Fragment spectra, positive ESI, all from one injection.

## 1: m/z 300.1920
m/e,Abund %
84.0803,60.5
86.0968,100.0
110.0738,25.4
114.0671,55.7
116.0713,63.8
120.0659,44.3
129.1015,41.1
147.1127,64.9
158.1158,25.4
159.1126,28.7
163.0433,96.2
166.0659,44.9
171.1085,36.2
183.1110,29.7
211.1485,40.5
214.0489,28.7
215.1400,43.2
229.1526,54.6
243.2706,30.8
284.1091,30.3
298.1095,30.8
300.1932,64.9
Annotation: Small ions: 159.1126 C7H15N2O2+, 147.1127 C6H15N2O2+, 120.0659 C4H10NO3+, 86.0968 C5H12N+, 84.0803 C5H10N+. Observed at 103 s.

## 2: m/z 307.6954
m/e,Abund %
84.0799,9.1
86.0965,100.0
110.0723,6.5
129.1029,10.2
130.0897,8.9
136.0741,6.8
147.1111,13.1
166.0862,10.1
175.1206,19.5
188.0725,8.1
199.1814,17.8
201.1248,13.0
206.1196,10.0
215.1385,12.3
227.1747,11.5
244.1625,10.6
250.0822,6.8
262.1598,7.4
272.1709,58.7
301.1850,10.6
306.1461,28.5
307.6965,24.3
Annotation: Small ions: 86.0965 C5H12N+. Observed at 109 s.

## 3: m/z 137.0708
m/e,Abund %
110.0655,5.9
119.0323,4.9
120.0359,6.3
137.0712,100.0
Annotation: Composition C7H9N2O+; not identified further. Observed at 17 s.

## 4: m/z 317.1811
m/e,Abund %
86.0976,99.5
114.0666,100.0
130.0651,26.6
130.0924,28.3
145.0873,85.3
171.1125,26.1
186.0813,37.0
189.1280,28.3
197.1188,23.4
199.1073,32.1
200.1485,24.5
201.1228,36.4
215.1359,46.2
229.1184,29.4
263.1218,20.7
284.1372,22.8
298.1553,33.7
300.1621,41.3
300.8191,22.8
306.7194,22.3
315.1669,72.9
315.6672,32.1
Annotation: Ion formula probably C13H25N4O5+. The call may need more than this one scan. Observed at 72 s.

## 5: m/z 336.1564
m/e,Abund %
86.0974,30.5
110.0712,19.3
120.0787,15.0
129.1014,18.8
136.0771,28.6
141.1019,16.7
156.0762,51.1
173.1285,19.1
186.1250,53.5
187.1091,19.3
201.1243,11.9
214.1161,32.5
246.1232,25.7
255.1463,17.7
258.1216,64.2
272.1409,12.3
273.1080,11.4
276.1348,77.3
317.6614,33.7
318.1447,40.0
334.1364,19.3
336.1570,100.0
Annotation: Mass differences fit C2H4O2 to 276.1348, CH2O2 + H2O to 272.1409. Small ions: 173.1285 C8H17N2O2+, 156.0762 C6H10N3O2+, 141.1019 C7H13N2O+, 110.0712 C5H8N3+. Observed at 103 s.

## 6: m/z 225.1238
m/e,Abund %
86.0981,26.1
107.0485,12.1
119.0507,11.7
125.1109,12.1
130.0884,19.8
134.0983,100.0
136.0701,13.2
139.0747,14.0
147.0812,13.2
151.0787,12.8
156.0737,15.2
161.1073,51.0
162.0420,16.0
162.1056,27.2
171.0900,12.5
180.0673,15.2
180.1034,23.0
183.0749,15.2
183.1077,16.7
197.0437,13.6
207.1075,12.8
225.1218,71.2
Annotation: Mass differences fit CH3NO to 180.1034, C2H7N to 180.0673, CH2O2 + H2O to 161.1073. Small ions: 161.1073 C10H13N2+. Observed at 103 s.

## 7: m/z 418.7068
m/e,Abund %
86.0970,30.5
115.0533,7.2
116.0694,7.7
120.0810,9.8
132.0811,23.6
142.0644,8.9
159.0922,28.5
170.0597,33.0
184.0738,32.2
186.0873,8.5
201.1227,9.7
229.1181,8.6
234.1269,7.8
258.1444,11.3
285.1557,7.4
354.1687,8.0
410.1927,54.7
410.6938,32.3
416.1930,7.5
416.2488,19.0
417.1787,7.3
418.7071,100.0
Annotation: Small ions: 159.0922 C10H11N2+, 132.0811 C9H10N+, 120.0810 C8H10N+, 86.0970 C5H12N+. Observed at 116 s.

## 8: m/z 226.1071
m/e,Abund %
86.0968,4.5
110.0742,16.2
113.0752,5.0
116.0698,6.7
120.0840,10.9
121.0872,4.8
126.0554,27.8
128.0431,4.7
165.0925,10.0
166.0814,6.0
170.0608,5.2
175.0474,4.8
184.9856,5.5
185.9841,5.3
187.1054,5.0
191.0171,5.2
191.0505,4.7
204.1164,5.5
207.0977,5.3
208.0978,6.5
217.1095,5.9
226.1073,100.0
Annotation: Mass differences fit H2O to 208.0978. Ion formula probably C11H16NO4+. Observed at 83 s.

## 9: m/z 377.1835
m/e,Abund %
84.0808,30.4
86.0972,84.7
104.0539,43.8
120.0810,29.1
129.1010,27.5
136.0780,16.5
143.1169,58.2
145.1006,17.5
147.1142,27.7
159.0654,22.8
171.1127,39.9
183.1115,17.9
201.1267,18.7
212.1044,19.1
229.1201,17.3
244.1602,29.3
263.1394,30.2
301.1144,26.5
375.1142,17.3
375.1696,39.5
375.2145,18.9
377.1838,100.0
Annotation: Small ions: 171.1127 C8H15N2O2+, 159.0654 C7H11O4+, 145.1006 C11H13+, 120.0810 C8H10N+, 84.0808 C5H10N+. Observed at 118 s.

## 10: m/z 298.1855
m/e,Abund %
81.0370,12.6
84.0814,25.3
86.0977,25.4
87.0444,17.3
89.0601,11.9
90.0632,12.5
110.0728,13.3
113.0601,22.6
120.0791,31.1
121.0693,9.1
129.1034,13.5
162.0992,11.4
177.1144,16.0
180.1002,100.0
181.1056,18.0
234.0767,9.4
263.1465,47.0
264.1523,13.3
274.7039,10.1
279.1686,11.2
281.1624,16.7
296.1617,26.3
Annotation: Small ions: 113.0601 C6H9O2+, 89.0601 C4H9O2+, 87.0444 C4H7O2+, 84.0814 C5H10N+. Observed at 120 s.

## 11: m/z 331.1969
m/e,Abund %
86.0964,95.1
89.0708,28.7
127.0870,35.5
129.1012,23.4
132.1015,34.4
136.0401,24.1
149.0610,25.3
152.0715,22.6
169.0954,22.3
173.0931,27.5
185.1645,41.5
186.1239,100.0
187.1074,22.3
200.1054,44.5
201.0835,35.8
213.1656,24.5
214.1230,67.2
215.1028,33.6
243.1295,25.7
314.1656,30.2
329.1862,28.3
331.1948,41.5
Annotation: Ion formula probably C14H27N4O5+. Observed at 89 s.
Structure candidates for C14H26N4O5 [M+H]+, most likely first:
- Ala-Gln-Ile, CCC(C)C(NC(=O)C(CCC(N)=O)NC(=O)C(C)N)C(=O)O 0.10
- Gln-Ala-Leu, CC(C)CC(NC(=O)C(C)NC(=O)C(N)CCC(N)=O)C(=O)O 0.07
- Gln-Ala-Ile, CCC(C)C(NC(=O)C(C)NC(=O)C(N)CCC(N)=O)C(=O)O 0.06
- Ala-Gln-Leu, CC(C)CC(NC(=O)C(CCC(N)=O)NC(=O)C(C)N)C(=O)O 0.05
- none of these 0.72

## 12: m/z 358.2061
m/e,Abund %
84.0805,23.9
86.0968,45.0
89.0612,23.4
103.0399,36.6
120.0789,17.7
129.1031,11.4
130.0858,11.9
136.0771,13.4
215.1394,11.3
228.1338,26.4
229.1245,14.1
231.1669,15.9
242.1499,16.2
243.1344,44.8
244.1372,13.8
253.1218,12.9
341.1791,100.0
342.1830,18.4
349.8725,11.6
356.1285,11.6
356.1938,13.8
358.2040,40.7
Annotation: Mass differences fit NH3 to 341.1791. Small ions: 86.0968 C5H12N+, 84.0805 C5H10N+. Observed at 119 s.

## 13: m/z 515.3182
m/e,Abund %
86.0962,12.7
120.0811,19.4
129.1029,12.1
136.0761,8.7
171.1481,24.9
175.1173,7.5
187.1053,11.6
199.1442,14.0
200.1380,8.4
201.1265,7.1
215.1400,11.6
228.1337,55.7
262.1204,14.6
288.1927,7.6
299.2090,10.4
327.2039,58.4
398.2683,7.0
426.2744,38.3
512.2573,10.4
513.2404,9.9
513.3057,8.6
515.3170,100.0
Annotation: Ion formula probably C23H43N6O7+. Observed at 120 s.
Structure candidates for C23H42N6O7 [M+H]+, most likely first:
- CC(C)CC(NC(=O)C(N)CC(N)=O)C(=O)NC(C(=O)NC(C(=O)NC(C)C(=O)O)C(C)C)C(C)C (in silico) 0.10
- none of these 0.90

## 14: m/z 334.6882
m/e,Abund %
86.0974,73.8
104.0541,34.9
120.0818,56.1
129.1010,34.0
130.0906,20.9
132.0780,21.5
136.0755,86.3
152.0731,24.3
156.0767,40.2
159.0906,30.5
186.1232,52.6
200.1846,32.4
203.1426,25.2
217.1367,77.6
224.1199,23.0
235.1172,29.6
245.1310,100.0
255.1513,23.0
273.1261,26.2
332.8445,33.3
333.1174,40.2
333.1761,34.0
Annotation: Not annotated. Observed at 105 s.

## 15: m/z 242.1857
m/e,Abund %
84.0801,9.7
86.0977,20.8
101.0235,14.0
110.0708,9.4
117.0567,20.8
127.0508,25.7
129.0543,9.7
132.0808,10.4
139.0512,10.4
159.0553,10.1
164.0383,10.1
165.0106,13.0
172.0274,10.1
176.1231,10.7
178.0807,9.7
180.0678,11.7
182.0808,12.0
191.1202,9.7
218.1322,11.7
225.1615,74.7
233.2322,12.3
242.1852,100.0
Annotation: Small ions: 127.0508 C5H7N2O2+, 110.0708 C5H8N3+. Observed at 44 s.

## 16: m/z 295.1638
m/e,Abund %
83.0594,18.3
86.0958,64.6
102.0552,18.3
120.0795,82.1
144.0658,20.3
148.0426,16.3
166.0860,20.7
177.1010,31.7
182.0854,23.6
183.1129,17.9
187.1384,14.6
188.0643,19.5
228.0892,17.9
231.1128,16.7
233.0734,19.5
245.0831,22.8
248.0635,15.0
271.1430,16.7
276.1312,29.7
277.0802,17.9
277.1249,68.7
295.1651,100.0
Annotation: Ion formula probably C15H23N2O4+. A better scan would help confirm this. Observed at 88 s.

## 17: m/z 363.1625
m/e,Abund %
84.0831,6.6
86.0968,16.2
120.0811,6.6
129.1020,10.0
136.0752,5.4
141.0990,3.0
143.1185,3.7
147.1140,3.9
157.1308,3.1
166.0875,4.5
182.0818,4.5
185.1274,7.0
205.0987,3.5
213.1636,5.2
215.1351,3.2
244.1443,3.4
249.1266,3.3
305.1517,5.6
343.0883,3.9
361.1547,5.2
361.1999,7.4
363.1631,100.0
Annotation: Small ions: 129.1020 C6H13N2O+, 120.0811 C8H10N+, 86.0968 C5H12N+. Observed at 119 s.

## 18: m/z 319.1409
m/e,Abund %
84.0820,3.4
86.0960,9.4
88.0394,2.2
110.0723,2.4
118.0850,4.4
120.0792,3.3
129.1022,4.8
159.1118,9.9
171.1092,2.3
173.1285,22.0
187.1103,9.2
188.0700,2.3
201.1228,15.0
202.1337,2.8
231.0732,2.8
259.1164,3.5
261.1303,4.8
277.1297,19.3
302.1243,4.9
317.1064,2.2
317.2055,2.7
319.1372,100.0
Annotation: Mass differences fit C2H2O to 277.1297. Small ions: 173.1285 C8H17N2O2+, 129.1022 C6H13N2O+, 88.0394 C3H6NO2+, 86.0960 C5H12N+. Observed at 112 s.

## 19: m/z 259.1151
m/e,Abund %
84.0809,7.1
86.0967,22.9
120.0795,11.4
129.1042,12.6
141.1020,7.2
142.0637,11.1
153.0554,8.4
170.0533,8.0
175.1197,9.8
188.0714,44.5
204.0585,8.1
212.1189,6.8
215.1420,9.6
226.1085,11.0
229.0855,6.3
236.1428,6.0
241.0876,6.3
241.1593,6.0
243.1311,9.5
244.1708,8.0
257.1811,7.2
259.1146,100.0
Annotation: Small ions: 141.1020 C7H13N2O+, 86.0967 C5H12N+, 84.0809 C5H10N+. Observed at 111 s.

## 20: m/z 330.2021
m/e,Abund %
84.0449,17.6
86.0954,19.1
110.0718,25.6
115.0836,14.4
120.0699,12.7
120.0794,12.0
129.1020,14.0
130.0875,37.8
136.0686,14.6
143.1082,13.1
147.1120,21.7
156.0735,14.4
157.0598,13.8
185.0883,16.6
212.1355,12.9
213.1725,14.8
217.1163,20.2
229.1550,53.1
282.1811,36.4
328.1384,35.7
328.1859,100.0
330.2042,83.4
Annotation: Small ions: 129.1020 C6H13N2O+, 84.0449 C4H6NO+. Observed at 102 s.

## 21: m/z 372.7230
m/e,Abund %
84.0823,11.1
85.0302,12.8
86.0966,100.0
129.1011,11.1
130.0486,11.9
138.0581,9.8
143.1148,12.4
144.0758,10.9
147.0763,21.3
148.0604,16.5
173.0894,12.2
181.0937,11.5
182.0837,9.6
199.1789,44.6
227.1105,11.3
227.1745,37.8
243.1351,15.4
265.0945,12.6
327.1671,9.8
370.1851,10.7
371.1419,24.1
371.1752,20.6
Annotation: Small ions: 148.0604 C5H10NO4+, 147.0763 C5H11N2O3+, 86.0966 C5H12N+. Observed at 101 s.

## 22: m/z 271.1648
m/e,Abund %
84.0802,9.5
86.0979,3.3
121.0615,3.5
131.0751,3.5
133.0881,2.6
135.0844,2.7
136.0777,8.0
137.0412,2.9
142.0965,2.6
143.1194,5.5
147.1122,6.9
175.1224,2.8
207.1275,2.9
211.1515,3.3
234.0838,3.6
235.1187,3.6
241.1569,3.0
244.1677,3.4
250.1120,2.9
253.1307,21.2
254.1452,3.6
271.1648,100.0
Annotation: Small ions: 147.1122 C6H15N2O2+, 84.0802 C5H10N+. Observed at 101 s.

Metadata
Sample origin: Mus musculus
Mass spectrometer: maXis
Preparation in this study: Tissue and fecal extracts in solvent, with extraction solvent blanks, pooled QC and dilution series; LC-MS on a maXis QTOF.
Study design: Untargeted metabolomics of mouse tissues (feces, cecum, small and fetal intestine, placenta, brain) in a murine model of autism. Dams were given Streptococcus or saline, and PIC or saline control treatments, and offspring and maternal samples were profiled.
Material: cecum
Treatment: saline control
Dataset: CalTech murine model autism study
